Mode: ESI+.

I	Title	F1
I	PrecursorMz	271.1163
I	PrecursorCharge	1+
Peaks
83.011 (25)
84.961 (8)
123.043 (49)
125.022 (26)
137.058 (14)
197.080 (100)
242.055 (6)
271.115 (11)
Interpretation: Ion formula probably C11H20NaO6+. Confidence 0.52. Observed at 8.9 min.
Annotated peaks: 83.011: C2H4NaO2+; 123.043: C5H8NaO2+; 125.022: C4H6NaO3+; 137.058: C6H10NaO2+; 197.080: C8H14NaO4+ (loss of C3H6O2); 271.115: C11H20NaO6+ precursor

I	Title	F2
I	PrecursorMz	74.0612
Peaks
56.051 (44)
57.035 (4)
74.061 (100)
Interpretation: Ion formula probably C3H8NO+. Confidence 0.83. Observed at 8.9 min.
Annotated peaks: 56.051: C3H6N+ (loss of H2O); 57.035: C3H5O+ (loss of NH3); 74.061: C3H8NO+ precursor
Structure candidates for C3H7NO [M+H]+, most likely first: 2-aminoprop-2-en-1-ol, C=C(N)CO: 0.09; N-Methylacetamide, CNC(C)=O: 0.08; Propanamide, CCC(N)=O: 0.07; Aminoacetone, CC(=O)CN: 0.06; 3-aminoprop-2-en-1-ol, NC=CCO: 0.06; something else: 0.64

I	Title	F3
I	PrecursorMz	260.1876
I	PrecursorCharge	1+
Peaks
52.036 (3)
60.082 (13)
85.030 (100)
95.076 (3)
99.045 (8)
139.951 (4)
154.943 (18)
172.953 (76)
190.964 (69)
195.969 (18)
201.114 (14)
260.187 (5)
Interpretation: Mass differences fit C3H9N to 201.114. Small ions: 85.030 C4H5O2+, 60.082 C3H10N+. Possible markers: 85.030 (the acylcarnitine marker). Observed at 8.9 min.

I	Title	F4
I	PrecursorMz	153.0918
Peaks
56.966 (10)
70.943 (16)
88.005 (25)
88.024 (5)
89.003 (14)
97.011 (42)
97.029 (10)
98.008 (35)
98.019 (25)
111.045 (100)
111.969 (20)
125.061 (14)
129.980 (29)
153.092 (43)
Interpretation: C9H13O2+; most likely C9H12O2 as [M+H]+. No structure assigned. Some main peaks are unassigned, so the spectrum may be mixed. Observed at 8.9 min.

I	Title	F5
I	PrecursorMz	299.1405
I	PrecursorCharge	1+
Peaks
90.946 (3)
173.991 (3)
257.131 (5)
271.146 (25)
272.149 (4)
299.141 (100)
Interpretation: Formula candidates: C15H24O4P+ (score 0.22, explains 56%); C17H19N2O3+ (score 0.15, explains 56%). Mass differences fit CO to 271.146, C2H2O to 257.131. Observed at 9.0 min.

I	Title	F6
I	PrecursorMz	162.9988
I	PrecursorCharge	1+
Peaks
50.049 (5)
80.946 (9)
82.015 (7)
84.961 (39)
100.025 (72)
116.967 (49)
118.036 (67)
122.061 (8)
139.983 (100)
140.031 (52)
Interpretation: Reads as inorganic or metal-containing ion. This scan alone may not settle the call. Confidence 0.66. Observed at 9.0 min.

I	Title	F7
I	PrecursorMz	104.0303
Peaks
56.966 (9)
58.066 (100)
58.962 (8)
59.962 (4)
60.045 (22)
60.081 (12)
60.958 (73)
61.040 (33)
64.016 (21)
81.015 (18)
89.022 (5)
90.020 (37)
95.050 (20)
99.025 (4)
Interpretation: No confident match or formula. Observed at 9.0 min.

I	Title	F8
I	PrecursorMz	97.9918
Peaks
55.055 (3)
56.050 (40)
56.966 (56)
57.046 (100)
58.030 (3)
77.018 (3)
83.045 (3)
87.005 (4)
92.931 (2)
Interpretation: No annotation. Observed at 9.1 min.

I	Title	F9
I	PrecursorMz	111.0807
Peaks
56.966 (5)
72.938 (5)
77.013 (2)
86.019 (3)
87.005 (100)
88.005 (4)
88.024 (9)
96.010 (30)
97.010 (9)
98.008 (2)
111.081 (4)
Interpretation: Ion formula probably C7H11O+. The call may need more than this one scan. Some main peaks are unassigned, so the spectrum may be mixed. Observed at 9.1 min.

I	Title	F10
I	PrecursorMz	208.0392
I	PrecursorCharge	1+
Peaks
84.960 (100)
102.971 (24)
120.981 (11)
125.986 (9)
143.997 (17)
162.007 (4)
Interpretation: Reads as calcium adduct ion (CaC7H10N3O2+). Confidence 0.80. Observed at 9.1 min.

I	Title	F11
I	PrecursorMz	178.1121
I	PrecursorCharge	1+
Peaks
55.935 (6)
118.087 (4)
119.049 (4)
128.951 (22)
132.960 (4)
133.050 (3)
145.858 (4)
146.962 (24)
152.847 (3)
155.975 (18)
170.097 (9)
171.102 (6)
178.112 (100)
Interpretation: Unknown. Observed at 9.1 min.

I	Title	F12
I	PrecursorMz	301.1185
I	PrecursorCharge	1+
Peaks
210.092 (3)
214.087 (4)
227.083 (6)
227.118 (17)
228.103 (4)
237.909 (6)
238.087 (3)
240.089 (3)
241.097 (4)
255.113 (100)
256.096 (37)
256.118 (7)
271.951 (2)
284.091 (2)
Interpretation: Ion formula probably C16H17N2O4+. The call may need more than this one scan. Confidence 0.69. Observed at 9.1 min.
Annotated peaks: 227.083: C13H11N2O2+ (loss of C3H6O2); 227.118: C14H15N2O+ (loss of C2H2O3); 255.113: C15H15N2O2+ (loss of CH2O2)

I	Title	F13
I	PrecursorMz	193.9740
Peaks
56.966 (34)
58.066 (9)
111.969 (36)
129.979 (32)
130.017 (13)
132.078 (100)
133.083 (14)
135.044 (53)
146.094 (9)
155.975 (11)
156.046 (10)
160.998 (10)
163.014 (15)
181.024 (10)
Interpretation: Unassigned. Observed at 9.1 min.

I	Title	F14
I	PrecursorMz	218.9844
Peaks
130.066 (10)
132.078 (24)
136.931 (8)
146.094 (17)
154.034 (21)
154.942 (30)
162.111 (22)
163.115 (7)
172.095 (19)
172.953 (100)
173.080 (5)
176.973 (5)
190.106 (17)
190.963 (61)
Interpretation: Reads as inorganic or metal-containing ion. Confidence 0.80. Observed at 9.1 min.

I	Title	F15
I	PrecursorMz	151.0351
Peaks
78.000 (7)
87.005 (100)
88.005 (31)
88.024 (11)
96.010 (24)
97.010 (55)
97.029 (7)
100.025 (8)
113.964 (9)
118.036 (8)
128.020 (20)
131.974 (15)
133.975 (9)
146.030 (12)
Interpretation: Reads as magnesium adduct ion (MgC5H7N2O2+). Confidence 0.64. Observed at 9.1 min.

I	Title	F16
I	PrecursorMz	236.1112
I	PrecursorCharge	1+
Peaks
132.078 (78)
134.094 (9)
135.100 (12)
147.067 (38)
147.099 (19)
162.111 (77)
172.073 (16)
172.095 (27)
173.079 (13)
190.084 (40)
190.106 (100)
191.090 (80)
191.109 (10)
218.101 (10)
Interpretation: Mass differences fit CH3NO to 191.090, CH2O2 to 190.106, CH2O2 + H2O to 172.095, C2H2O3 to 162.111. Observed at 9.2 min.

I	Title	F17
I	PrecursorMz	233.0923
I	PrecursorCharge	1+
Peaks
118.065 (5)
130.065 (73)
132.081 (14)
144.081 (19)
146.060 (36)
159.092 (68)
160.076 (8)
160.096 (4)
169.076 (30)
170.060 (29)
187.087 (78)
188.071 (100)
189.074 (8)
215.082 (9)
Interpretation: Tentatively O=CNC(Cc1c[nH]c2ccccc12)C(=O)O (C12H12N2O3, [M+H]+). Likely class: Carboxylic acids and derivatives. Confidence 0.54. Observed at 9.2 min.
Annotated peaks: 118.065: C8H8N+; 130.065: C9H8N+; 132.081: C9H10N+; 144.081: C10H10N+ (loss of C2H3NO3); 146.060: C9H8NO+ (loss of C3H5NO2); 159.092: C10H11N2+ (loss of C2H2O3); 160.076: C10H10NO+ (loss of C2H3NO2); 169.076: C11H9N2+ (loss of CH2O2 + H2O); 170.060: C11H8NO+ (loss of CH5NO2); 187.087: C11H11N2O+ (loss of CH2O2); 188.071: C11H10NO2+ (loss of CH3NO); 215.082: C12H11N2O2+ (loss of H2O)
Structure candidates for C12H12N2O3 [M+H]+, most likely first: O=CNC(Cc1c[nH]c2ccccc12)C(=O)O: 0.54; something else: 0.46

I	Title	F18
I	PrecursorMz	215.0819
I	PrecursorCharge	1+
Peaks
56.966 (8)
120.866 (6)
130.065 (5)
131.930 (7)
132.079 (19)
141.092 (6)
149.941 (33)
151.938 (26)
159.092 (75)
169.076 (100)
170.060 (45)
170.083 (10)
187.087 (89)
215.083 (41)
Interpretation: C12H11N2O2+; most likely C12H10N2O2 as [M+H]+. No structure assigned. Confidence 0.84. Observed at 9.2 min.
Annotated peaks: 130.065: C9H8N+ (loss of C3H3NO2); 159.092: C10H11N2+ (loss of C2O2); 169.076: C11H9N2+ (loss of CH2O2); 170.060: C11H8NO+ (loss of CH3NO); 187.087: C11H11N2O+ (loss of CO); 215.083: C12H11N2O2+ precursor
Structure candidates, most likely first: O=CNC(Cc1c[nH]c2ccccc12)C(=O)O as [M+H-H2O]+: 0.12; 1-oxo-4,9-dihydro-3H-pyrido[3,4-b]indole-2-carbaldehyde, O=CN1CCc2c([nH]c3ccccc23)C1=O as [M+H]+: 0.04; N-(8-formamidonaphthalen-1-yl)formamide, O=CNc1cccc2cccc(NC=O)c12 as [M+H]+: 0.04; O=CNC=Cc1cccc2[nH]cc(C=O)c12 as [M+H]+ (in silico): 0.04; something else: 0.76

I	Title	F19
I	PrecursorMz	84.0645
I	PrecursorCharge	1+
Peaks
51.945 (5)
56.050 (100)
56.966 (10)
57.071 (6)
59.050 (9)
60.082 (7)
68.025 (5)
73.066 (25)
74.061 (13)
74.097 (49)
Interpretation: Unassigned. Observed at 9.2 min.

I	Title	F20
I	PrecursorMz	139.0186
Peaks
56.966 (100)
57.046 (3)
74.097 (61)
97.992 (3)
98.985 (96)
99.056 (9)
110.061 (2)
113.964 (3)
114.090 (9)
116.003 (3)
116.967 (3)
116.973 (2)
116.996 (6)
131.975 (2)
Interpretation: Reads as inorganic or metal-containing ion. Confidence 0.80. Observed at 9.2 min.

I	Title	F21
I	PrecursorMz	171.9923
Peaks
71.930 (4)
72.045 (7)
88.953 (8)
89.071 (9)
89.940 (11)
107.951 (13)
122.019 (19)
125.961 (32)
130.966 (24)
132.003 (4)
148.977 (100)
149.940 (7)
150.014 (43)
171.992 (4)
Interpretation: Reads as inorganic or metal-containing ion. Confidence 0.80. Observed at 9.2 min.

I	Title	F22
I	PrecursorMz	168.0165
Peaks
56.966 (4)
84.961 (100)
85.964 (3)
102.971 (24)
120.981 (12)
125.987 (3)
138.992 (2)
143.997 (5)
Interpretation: Reads as inorganic or metal-containing ion. Confidence 0.80. Observed at 9.2 min.

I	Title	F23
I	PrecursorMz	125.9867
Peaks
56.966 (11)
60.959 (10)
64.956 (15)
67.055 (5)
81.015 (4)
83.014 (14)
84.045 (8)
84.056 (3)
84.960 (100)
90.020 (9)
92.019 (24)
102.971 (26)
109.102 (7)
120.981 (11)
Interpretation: Reads as inorganic or metal-containing ion. Confidence 0.80. Observed at 9.2 min.

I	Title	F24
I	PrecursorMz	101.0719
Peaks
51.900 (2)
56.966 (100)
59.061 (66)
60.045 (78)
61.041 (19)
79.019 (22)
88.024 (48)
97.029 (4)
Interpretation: Mass differences fit C2H2O to 59.061. Small ions: 60.045 C2H6NO+, 59.061 C2H7N2+. Observed at 9.2 min.

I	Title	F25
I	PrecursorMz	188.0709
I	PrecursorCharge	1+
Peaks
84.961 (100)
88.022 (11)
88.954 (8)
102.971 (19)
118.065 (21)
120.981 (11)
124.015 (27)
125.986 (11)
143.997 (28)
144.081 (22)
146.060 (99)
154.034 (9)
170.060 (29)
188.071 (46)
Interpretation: The ion is C11H10NO2+. Observed at 9.2 min.

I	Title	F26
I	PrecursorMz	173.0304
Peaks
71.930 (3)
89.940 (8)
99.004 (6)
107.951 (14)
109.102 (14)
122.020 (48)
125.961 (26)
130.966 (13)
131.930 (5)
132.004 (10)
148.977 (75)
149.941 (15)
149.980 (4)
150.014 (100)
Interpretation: Reads as inorganic or metal-containing ion. Confidence 0.80. Observed at 9.3 min.

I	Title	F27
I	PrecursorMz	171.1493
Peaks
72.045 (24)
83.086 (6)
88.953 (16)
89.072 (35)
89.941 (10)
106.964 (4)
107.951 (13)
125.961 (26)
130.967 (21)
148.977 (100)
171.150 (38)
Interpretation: Ion formula probably C9H19N2O+. Some main peaks are unassigned, so the spectrum may be mixed. Observed at 9.3 min.

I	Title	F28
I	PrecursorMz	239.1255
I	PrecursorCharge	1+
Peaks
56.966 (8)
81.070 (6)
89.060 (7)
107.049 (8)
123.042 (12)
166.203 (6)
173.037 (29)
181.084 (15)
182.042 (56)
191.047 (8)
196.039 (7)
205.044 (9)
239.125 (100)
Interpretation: Ion formula probably C11H20NaO4+. This scan alone may not settle the call. Observed at 9.3 min.

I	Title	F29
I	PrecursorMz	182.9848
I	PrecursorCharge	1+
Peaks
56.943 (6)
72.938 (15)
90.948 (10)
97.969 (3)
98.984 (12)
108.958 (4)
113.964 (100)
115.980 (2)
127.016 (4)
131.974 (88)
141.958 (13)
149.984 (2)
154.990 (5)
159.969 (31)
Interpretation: Reads as inorganic or metal-containing ion. This scan alone may not settle the call. Confidence 0.70. Observed at 9.3 min.

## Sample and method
Species: Equus caballus
Sample: material: blood plasma; method: dd-MS2 acquisition; health: equine metabolic syndrome (EMS treated group)
Dataset: Metabolomics Workbench ST000244 - GNPS - Metabolomic Diagnosis in Horse
Keywords: Metabolomics Workbench, ST000244, comparison
MassIVE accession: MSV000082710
